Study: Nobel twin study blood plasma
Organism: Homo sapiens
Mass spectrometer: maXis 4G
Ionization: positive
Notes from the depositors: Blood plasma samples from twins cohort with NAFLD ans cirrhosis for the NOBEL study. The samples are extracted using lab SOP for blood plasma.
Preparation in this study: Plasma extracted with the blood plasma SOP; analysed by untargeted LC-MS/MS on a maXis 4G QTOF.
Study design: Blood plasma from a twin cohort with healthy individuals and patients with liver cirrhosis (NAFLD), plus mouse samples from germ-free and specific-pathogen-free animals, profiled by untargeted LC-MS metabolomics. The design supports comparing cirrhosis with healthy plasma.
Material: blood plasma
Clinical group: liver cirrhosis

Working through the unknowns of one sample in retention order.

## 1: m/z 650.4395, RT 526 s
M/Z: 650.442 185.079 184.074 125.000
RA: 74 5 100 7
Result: A weak lead: PC 25:1;O, C33H64NO9P, [M+H]+. Confidence 0.54.
Peak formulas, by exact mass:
  125.000 = C2H6O4P+
  184.074 = C5H15NO4P+
  650.442 = C33H65NO9P+ (precursor)

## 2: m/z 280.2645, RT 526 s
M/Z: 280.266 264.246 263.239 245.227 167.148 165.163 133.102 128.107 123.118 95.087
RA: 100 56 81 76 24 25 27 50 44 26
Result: A weak lead: FA 18:2 amide, C18H33NO, [M+H]+.

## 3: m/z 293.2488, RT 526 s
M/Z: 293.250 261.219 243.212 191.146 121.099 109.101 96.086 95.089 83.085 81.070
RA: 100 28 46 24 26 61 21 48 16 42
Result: The ion is C19H33O2+.

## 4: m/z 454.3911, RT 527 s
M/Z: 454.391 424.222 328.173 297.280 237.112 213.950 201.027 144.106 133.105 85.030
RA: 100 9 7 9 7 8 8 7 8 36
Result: Tentative composition C27H52NO4+.

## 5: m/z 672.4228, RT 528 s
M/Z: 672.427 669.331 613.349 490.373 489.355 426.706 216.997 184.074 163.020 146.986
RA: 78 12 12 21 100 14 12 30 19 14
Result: Probably PC 25:1;O, C33H64NO9P, as [M+Na]+. Confidence 0.74.
Peak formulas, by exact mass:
  489.355 = C28H50NaO5+
  613.349 = C30H55NaO9P+ (loss of C3H9N)
  672.427 = C33H64NNaO9P+ (precursor)

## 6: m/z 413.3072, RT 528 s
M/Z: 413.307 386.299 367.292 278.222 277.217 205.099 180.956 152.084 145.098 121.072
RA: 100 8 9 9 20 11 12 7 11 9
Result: Tentative composition C27H41O3+.

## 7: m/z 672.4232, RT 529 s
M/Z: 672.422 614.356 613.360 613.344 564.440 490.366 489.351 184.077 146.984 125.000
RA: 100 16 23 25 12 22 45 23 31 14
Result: Probably PC 25:1;O, C33H64NO9P, as [M+Na]+. Confidence 0.74.
Peak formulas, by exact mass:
  146.984 = C4H4O4P+
  184.077 = C12H10NO+
  564.440 = C30H63NO6P+
  672.422 = C33H64NNaO9P+ (precursor)

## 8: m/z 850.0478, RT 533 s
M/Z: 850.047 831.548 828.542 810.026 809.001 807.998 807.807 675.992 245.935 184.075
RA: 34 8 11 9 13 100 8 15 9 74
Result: No annotation.

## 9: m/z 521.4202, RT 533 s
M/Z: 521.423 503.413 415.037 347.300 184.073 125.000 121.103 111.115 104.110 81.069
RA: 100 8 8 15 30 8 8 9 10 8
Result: Losses from the precursor: H2O to 503.413.

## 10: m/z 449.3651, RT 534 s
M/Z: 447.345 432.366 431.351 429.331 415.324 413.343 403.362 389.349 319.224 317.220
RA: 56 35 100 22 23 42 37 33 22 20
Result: Losses from the precursor: 2 H2O to 413.343, CH2O2 to 403.362.

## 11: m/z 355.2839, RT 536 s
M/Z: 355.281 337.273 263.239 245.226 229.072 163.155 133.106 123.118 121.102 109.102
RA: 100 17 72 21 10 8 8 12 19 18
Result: Losses from the precursor: H2O to 337.273. Fragments with one fitting formula: 163.155 C6H19N4O+, 123.118 C9H15+, 121.102 C9H13+, 109.102 C8H13+.

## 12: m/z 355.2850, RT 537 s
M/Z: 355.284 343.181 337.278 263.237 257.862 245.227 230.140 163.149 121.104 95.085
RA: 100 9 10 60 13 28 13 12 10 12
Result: Probably MG 18:2, C21H38O4, as [M+H]+.

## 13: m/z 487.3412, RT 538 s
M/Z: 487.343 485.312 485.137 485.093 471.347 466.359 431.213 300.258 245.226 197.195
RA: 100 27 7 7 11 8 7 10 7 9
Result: Tentative composition C30H47O5+. This scan alone may not settle the call.

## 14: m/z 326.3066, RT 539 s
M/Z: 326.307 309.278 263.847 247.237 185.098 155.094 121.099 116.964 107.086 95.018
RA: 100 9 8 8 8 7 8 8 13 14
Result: Tentative composition C20H40NO2+.

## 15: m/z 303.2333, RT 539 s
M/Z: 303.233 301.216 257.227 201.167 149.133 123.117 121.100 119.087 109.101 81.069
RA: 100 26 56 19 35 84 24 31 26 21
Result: C20H31O2+; most likely C20H30O2 as [M+H]+. No structure assigned. Confidence 0.85.
Chance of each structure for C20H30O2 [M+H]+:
  C=CC1(C)C=C2CCC3C(C)(C(=O)O)CCCC3(C)C2CC1, p=38%
  C=CC1(C(=O)O)CCC2C(=CCC3C(C)(C)CCCC23C)C1, p=4%
  other, p=58%
Peak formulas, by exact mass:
  109.101 = C8H13+
  119.087 = C9H11+
  123.117 = C9H15+
  149.133 = C11H17+
  257.227 = C19H29+ (loss of CH2O2)
  303.233 = C20H31O2+ (precursor)
